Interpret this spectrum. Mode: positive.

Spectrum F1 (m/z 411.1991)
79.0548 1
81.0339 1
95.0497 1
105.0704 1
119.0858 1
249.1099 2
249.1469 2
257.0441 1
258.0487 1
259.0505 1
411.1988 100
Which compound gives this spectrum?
Best ion formula, uncertain: C19H32NaO8+. Confidence 0.84. Collision energy 27.5.
Candidates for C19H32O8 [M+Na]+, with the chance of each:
CCC=CCC1C(CC(=O)OC)CCC1OC1OC(CO)C(O)C(O)C1O: 0.11
CC(O)CCC1C(COC2OC(CO)C(O)C(O)C2O)=CC(=O)CC1(C)C: 0.04
other: 0.85
Peak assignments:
79.0548: C6H7+
81.0339: C5H5O+
95.0497: C6H7O+
105.0704: C8H9+
119.0858: C9H11+
249.1099: C12H18NaO4+ (C7H14O4 lost)
249.1469: C13H22NaO3+ (C6H10O5 lost)
411.1988: precursor

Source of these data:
Source given for the study: Schisandra chinensis
Instrument: Q Exactive
Study: Reference metabolome of Schisandra chinensis, several tissues, redundant spectra removed
